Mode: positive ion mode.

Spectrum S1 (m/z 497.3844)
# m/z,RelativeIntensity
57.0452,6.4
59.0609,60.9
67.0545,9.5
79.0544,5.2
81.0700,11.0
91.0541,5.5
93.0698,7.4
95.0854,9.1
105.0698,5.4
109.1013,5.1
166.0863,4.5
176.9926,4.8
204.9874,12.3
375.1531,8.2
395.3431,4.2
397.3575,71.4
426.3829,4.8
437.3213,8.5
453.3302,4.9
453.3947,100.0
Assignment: Precursor loses CO2 to 453.3947. Low-mass fragments fit 105.0698 C8H9+, 95.0854 C7H11+, 93.0698 C7H9+, 91.0541 C7H7+, 81.0700 C6H9+, 67.0545 C5H7+, 59.0609 C2H7N2+, 57.0452 C2H5N2+. Candidate ion formulas, none certain: C30H49N4O2+, score 0.13. It comes off at 7.5 min.

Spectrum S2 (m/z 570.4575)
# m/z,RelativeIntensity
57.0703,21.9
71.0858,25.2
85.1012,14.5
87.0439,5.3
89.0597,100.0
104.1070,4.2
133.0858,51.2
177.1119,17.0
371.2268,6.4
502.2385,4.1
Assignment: Tentatively CCCCCCCCCCCCCOCCOCCOCCOCCOCCOCCOCCOCCO or a related isomer (C29H60O9, [M+NH4]+). Class: Organooxygen compounds. It comes off at 7.5 min.
Ranked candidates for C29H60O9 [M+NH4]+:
CCCCCCCCCCCCCOCCOCCOCCOCCOCCOCCOCCOCCO (0.41)
CC(C)CCCCCCCCCCOCCOCCOCCOCCOCCOCCOCCOCCO (0.10)
other (0.49)

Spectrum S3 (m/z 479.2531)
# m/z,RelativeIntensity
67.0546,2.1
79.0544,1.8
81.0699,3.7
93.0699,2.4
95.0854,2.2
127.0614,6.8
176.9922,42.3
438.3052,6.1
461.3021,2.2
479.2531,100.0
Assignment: Low-mass fragments fit 95.0854 C7H11+, 93.0699 C7H9+, 81.0699 C6H9+. It comes off at 7.6 min.

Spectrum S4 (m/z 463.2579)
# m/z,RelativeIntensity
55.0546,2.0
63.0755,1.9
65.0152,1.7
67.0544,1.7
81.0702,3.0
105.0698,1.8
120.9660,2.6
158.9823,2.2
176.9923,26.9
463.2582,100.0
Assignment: Low-mass fragments fit 105.0698 C8H9+, 81.0702 C6H9+, 67.0544 C5H7+, 55.0546 C4H7+. It comes off at 7.6 min.

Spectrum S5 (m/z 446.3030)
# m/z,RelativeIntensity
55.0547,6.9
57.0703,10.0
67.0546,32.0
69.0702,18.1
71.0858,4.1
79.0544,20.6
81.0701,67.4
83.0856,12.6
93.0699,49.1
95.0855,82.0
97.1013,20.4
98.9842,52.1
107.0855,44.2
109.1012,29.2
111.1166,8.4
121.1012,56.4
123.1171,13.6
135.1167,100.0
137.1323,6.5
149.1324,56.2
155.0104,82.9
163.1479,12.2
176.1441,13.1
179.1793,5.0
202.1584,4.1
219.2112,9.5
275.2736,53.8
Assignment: Low-mass fragments fit 149.1324 C11H17+, 135.1167 C10H15+, 109.1012 C8H13+, 107.0855 C8H11+, 95.0855 C7H11+, 93.0699 C7H9+, 81.0701 C6H9+, 67.0546 C5H7+. Candidate ion formulas, none certain: C23H45NO5P+, score 0.33. It comes off at 7.6 min.

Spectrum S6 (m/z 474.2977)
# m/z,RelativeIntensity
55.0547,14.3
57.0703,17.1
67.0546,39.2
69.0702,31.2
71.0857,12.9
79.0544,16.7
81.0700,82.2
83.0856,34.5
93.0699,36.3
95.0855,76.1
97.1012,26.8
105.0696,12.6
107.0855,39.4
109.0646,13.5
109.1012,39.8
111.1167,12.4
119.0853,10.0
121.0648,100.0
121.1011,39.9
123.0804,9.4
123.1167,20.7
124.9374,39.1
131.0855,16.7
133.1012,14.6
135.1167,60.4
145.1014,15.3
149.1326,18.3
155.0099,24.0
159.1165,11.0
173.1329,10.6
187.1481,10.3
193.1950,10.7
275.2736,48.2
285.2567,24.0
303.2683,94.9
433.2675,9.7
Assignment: Low-mass fragments fit 135.1167 C10H15+, 121.0648 C8H9O+, 109.1012 C8H13+, 107.0855 C8H11+, 95.0855 C7H11+, 93.0699 C7H9+, 81.0700 C6H9+, 67.0546 C5H7+. Candidate ion formulas, none certain: C24H45NO6P+, score 0.50. It comes off at 7.6 min.

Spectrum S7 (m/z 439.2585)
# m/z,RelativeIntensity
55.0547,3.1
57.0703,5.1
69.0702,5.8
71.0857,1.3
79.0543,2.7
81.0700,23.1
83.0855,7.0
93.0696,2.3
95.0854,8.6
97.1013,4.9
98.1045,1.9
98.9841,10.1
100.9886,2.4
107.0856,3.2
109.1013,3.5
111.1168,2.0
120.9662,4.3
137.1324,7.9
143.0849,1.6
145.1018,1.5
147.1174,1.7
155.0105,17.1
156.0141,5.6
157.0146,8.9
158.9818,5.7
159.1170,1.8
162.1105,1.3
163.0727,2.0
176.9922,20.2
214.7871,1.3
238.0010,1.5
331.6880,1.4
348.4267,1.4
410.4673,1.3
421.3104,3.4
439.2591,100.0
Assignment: Low-mass fragments fit 137.1324 C10H17+, 109.1013 C8H13+, 97.1013 C7H13+, 95.0854 C7H11+, 83.0855 C6H11+, 81.0700 C6H9+, 69.0702 C5H9+, 57.0703 C4H9+. It comes off at 7.6 min.

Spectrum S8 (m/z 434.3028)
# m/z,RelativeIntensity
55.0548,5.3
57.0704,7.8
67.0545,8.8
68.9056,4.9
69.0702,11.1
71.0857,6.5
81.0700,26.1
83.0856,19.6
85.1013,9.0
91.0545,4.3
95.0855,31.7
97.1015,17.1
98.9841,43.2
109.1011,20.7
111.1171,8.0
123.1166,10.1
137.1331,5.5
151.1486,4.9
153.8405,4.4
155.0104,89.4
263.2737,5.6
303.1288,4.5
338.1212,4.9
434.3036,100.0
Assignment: Low-mass fragments fit 123.1166 C9H15+, 109.1011 C8H13+, 97.1015 C7H13+, 95.0855 C7H11+, 85.1013 C6H13+, 83.0856 C6H11+, 81.0700 C6H9+, 69.0702 C5H9+. Candidate ion formulas, none certain: C22H45NO5P+, score 0.68. Top candidate: [M+H]+ of C22H44NO5P. It comes off at 7.7 min.

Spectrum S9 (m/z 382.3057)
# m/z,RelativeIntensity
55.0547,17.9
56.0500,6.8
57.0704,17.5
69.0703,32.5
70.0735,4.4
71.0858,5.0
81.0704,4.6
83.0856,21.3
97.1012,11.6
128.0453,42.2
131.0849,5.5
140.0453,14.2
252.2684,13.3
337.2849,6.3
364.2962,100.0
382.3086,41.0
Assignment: Precursor loses H2O to 364.2962. Low-mass fragments fit 140.0453 C5H6N3O2+, 97.1012 C7H13+, 83.0856 C6H11+, 71.0858 C5H11+, 69.0703 C5H9+. It comes off at 7.7 min.

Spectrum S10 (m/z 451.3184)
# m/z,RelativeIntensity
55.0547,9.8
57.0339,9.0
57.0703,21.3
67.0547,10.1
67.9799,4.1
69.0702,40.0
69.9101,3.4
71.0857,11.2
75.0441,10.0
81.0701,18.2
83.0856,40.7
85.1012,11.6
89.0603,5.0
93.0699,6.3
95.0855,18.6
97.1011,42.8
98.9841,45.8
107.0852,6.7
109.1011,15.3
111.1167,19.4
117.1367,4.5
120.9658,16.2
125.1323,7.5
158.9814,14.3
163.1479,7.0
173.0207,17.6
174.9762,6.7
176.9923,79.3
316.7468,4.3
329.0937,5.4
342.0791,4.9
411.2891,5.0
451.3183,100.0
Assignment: Best ion formula, uncertain: C23H48O6P+. It comes off at 7.8 min.

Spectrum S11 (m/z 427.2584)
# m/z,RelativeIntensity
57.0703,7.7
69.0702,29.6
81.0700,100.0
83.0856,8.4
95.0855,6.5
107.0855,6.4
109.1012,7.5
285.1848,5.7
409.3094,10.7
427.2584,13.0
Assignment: Low-mass fragments fit 109.1012 C8H13+, 107.0855 C8H11+, 95.0855 C7H11+, 83.0856 C6H11+, 81.0700 C6H9+, 69.0702 C5H9+, 57.0703 C4H9+. Candidate ion formulas, none certain: C25H35N2O4+, score 0.24; C21H41NaO5P+, score 0.09. It comes off at 7.8 min.

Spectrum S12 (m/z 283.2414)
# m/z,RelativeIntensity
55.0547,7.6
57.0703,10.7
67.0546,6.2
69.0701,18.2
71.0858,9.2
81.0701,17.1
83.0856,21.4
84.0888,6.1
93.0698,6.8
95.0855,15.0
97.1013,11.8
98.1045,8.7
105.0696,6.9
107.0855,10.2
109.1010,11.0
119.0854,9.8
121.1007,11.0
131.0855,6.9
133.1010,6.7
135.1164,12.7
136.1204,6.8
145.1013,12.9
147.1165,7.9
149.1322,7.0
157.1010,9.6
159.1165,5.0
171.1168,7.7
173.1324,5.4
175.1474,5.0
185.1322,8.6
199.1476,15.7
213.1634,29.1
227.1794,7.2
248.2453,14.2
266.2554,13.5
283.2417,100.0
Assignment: Precursor loses C4H8 to 227.1794. Best ion formula, uncertain: C21H31+. It comes off at 7.9 min.

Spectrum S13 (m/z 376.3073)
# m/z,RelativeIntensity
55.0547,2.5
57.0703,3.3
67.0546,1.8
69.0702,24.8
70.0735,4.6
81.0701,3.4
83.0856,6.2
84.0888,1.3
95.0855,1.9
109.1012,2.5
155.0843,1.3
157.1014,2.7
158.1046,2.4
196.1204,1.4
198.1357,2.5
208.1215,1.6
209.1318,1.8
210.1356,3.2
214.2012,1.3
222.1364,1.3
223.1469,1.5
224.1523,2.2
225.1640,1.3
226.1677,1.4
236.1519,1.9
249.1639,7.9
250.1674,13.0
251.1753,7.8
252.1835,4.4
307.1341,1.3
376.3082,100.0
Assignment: Low-mass fragments fit 157.1014 C12H13+, 109.1012 C8H13+, 95.0855 C7H11+, 83.0856 C6H11+, 81.0701 C6H9+, 69.0702 C5H9+, 57.0703 C4H9+, 55.0547 C4H7+. It comes off at 8.0 min.

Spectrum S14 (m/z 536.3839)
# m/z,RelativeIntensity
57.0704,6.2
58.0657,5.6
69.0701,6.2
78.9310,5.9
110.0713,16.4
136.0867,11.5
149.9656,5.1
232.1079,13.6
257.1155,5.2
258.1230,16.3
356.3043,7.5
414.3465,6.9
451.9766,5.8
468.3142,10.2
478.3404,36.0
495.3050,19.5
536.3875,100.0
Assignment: Low-mass fragments fit 136.0867 C7H10N3+, 110.0713 C5H8N3+, 69.0701 C5H9+, 57.0704 C4H9+. Possible markers: 110.0713 (histidine immonium). It comes off at 8.0 min.

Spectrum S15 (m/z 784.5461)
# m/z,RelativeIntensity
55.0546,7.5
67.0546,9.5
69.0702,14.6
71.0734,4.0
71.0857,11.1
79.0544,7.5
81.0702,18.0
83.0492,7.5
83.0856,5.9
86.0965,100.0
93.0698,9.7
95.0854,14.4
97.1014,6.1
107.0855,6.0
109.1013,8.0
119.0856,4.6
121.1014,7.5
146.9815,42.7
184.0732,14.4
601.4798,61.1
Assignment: Low-mass fragments fit 109.1013 C8H13+, 95.0854 C7H11+, 93.0698 C7H9+, 86.0965 C5H12N+, 81.0702 C6H9+, 71.0857 C5H11+, 69.0702 C5H9+, 67.0546 C5H7+. It comes off at 8.3 min.

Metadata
Source given for the study: environmental samples
Instrument: Q Exactive
This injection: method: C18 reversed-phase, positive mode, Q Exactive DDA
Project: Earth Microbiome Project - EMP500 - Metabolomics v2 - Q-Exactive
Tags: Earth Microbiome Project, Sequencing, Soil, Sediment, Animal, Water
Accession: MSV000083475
